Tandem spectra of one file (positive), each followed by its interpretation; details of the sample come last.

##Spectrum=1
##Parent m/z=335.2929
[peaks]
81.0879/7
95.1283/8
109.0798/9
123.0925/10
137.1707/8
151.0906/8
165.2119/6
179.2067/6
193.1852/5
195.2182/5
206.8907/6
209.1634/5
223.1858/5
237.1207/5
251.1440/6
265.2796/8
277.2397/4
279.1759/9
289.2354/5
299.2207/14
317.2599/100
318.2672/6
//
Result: Composition C22H39O2+; not identified further. This scan alone may not settle the call. Some main peaks are unassigned, so the spectrum may be mixed. Retention time: 997 s.

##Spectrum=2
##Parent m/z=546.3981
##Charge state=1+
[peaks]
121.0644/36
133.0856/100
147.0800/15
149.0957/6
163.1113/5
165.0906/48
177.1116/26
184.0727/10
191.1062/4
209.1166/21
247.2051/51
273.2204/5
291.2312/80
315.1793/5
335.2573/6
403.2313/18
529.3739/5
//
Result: Tentatively CCCCCCCCCc1ccc(OCCOCCOCCOCCOCCOCCOCCO)cc1 or a related isomer (C29H52O8, [M+NH4]+). Retention time: 998 s.
Annotated peaks: 529.3739: C29H53O8+; 403.2313: C20H35O8+; 315.1793: C16H27O6+; 291.2312: C19H31O2+; 273.2204: C19H29O+; 247.2051: C17H27O+; 209.1166: C12H17O3+; 191.1062: C12H15O2+; 165.0906: C10H13O2+; 163.1113: C11H15O+; 149.0957: C10H13O+; 147.0800: C10H11O+; 121.0644: C8H9O+
Structure candidates for C29H52O8 [M+NH4]+, most likely first: CCCCCCCCCc1ccc(OCCOCCOCCOCCOCCOCCOCCO)cc1: 0.21; CCCCCCC(C)(C)c1ccc(OCCOCCOCCOCCOCCOCCOCCO)cc1: 0.17; not listed: 0.62

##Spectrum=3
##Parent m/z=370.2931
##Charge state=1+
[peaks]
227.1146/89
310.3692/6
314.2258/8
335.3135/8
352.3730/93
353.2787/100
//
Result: Composition C21H40NO4+; not identified further. This scan alone may not settle the call. Some main peaks are unassigned, so the spectrum may be mixed. Retention time: 1002 s.

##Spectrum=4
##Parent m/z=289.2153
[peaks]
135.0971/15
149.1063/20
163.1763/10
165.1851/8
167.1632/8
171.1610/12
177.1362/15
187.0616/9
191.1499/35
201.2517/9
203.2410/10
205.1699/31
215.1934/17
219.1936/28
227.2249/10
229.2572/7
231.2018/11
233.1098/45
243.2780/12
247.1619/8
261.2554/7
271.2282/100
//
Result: Composition C19H29O2+; not identified further. This scan alone may not settle the call. Some main peaks are unassigned, so the spectrum may be mixed. Retention time: 1004 s.

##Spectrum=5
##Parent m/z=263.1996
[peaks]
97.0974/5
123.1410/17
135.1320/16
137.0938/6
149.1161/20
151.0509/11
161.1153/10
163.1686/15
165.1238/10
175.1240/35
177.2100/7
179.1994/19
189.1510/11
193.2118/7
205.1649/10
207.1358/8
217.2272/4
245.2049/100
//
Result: Composition C17H27O2+; not identified further. This scan alone may not settle the call. Some main peaks are unassigned, so the spectrum may be mixed. Retention time: 1009 s.

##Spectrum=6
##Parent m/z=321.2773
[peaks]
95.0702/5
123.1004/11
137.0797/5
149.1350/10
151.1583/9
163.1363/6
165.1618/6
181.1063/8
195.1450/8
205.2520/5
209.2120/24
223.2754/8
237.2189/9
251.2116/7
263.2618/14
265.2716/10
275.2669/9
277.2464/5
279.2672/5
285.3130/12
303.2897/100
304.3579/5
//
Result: Best ion formula, uncertain: C21H37O2+. This scan alone may not settle the call. Some main peaks are unassigned, so the spectrum may be mixed. Retention time: 1010 s.

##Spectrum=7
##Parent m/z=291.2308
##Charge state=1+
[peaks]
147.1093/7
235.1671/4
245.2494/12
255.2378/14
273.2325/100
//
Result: Composition C19H31O2+; not identified further. This scan alone may not settle the call. Some main peaks are unassigned, so the spectrum may be mixed. Retention time: 1015 s.

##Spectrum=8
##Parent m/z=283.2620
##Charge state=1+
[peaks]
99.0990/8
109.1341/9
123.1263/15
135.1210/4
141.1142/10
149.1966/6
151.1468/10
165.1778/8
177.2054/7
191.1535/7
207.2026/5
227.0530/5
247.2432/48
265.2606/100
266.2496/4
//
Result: Best ion formula, uncertain: C18H35O2+. Some main peaks are unassigned, so the spectrum may be mixed. Retention time: 1016 s.

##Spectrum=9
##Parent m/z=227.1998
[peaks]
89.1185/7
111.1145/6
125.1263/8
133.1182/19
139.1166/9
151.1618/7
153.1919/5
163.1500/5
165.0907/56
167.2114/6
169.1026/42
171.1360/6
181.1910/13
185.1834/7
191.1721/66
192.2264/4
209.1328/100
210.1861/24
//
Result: Best ion formula, uncertain: C14H27O2+. Some main peaks are unassigned, so the spectrum may be mixed. Retention time: 1017 s.

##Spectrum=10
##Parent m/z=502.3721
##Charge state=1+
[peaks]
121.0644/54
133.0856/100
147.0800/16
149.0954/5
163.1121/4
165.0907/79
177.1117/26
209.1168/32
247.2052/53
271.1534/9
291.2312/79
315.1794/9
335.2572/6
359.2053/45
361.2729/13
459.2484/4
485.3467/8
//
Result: Tentatively CCCCCCCCCc1ccc(OCCOCCOCCOCCOCCOCCO)cc1 or a related isomer (C27H48O7, [M+NH4]+). Class: Benzene and substituted derivatives. Retention time: 1020 s.
Annotated peaks: 485.3467: C27H49O7+; 359.2053: C18H31O7+; 315.1794: C16H27O6+; 271.1534: C14H23O5+; 247.2052: C17H27O+; 209.1168: C12H17O3+; 165.0907: C10H13O2+; 163.1121: C11H15O+; 149.0954: C10H13O+; 147.0800: C10H11O+; 121.0644: C8H9O+
Structure candidates for C27H48O7 [M+NH4]+, most likely first: CCCCCCCCCc1ccc(OCCOCCOCCOCCOCCOCCO)cc1: 0.37; CCCCCCC(C)(C)c1ccc(OCCOCCOCCOCCOCCOCCO)cc1: 0.29; CCC(C)CCC(CC)c1ccc(OCCOCCOCCOCCOCCOCCO)cc1: 0.04; not listed: 0.30

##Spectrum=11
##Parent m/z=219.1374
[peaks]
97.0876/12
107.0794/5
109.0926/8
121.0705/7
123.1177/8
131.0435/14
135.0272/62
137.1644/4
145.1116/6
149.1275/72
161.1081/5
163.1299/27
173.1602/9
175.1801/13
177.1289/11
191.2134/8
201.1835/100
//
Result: Composition C14H19O2+; not identified further. This scan alone may not settle the call. Some main peaks are unassigned, so the spectrum may be mixed. Retention time: 1022 s.

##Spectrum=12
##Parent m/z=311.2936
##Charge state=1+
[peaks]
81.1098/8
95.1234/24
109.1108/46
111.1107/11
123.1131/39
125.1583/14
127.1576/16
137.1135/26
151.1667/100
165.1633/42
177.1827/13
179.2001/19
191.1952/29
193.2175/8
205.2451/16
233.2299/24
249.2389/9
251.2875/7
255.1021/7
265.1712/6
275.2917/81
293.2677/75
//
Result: Best ion formula, uncertain: C20H39O2+. Some main peaks are unassigned, so the spectrum may be mixed. Retention time: 1029 s.

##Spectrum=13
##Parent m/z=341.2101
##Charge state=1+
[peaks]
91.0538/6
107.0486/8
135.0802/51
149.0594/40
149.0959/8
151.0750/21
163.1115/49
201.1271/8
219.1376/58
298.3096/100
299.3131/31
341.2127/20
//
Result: Likely formula C22H28O3 ([M+H]+, ion C22H29O3+). Retention time: 1031 s.
Annotated peaks: 341.2127: C22H29O3+ (precursor); 219.1376: C14H19O2+; 201.1271: C14H17O+; 163.1115: C11H15O+; 151.0750: C9H11O2+; 149.0959: C10H13O+; 149.0594: C9H9O2+; 135.0802: C9H11O+; 107.0486: C7H7O+; 91.0538: C7H7+

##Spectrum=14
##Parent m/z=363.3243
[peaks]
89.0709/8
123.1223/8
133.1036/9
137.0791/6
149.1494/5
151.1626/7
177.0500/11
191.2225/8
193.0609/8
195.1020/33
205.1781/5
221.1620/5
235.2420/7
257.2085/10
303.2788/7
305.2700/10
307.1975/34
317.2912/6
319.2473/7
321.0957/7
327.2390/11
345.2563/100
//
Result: Best ion formula, uncertain: C24H43O2+. This scan alone may not settle the call. Some main peaks are unassigned, so the spectrum may be mixed. Retention time: 1035 s.

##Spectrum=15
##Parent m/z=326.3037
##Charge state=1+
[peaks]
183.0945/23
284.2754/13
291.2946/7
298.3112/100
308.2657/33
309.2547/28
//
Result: Best ion formula, uncertain: C20H40NO2+. Retention time: 1037 s.
Annotated peaks: 298.3112: C19H40NO+

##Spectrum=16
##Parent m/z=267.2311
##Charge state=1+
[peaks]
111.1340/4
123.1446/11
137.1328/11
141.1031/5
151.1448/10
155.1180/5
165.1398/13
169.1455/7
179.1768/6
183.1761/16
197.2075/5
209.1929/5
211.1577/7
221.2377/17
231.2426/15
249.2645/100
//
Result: Composition C17H31O2+; not identified further. This scan alone may not settle the call. Some main peaks are unassigned, so the spectrum may be mixed. Retention time: 1038 s.

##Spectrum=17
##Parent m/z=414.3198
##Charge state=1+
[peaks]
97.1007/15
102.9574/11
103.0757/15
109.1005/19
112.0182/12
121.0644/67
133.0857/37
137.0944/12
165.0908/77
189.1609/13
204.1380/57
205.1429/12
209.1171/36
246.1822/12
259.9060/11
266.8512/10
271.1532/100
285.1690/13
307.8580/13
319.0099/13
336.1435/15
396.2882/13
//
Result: Best ion formula, uncertain: C23H44NO5+. Retention time: 1038 s.
Annotated peaks: 396.2882: C23H40O5+•; 285.1690: C15H25O5+; 271.1532: C14H23O5+; 209.1171: C12H17O3+; 204.1380: C13H18NO+; 165.0908: C10H13O2+; 121.0644: C8H9O+; 109.1005: C8H13+; 103.0757: C5H11O2+; 97.1007: C7H13+

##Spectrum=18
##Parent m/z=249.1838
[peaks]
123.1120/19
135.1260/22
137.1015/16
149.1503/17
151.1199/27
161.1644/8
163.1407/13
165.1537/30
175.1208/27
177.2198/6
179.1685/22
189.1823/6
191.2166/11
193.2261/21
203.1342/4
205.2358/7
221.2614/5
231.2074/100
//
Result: Composition C16H25O2+; not identified further. This scan alone may not settle the call. Some main peaks are unassigned, so the spectrum may be mixed. Retention time: 1044 s.

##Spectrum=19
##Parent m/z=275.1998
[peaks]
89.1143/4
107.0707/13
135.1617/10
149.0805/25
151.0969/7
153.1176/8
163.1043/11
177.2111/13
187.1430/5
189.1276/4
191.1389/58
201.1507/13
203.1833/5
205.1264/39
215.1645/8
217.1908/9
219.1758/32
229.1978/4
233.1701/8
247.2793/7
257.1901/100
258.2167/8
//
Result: Tentatively Nandrolone, CC12CCC3C4CCC(=O)C=C4CCC3C1CCC2O (C18H26O2, [M+H]+). Some main peaks are unassigned, so the spectrum may be mixed. Retention time: 1045 s.

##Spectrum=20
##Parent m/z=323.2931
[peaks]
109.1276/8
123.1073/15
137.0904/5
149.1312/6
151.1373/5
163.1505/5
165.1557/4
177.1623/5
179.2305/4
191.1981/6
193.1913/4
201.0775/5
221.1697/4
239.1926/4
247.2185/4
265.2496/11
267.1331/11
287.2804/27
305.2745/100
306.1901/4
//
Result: Best ion formula, uncertain: C21H39O2+. This scan alone may not settle the call. Some main peaks are unassigned, so the spectrum may be mixed. Retention time: 1048 s.

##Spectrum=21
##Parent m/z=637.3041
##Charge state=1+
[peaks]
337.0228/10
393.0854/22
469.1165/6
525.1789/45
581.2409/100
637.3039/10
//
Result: Mass differences fit C4H8 to 581.2409. Tentative formulas, best first: C29H49O15+ 0.76. The first would be C29H48O15 as [M+H]+. If C29H49O15+: assigned ions: 581.2409 C25H41O15+, 525.1789 C21H33O15+, 469.1165 C17H25O15+, 393.0854 C11H21O15+, 337.0228 C7H13O15+. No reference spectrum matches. Retention time: 1049 s.

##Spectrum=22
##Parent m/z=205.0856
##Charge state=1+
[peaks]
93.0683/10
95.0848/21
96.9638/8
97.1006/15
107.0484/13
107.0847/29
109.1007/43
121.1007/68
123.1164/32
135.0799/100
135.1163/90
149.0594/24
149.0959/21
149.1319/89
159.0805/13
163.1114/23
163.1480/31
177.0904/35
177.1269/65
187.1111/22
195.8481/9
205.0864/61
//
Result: Composition C12H13O3+; not identified further. Retention time: 1052 s.

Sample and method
Species: Homo sapiens
Instrument: LTQ Orbitrap Velos
Run details: treatment: mock infection; extract: MPLEx chloroform phase (lipids); material: primary human microvascular endothelial cells; time: 0 h; method: lipidomics, positive mode, HSS T3 column, LTQ Orbitrap Velos
Data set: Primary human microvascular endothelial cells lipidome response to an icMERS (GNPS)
Keywords: omics, lipidomics, MERS-CoV
MassIVE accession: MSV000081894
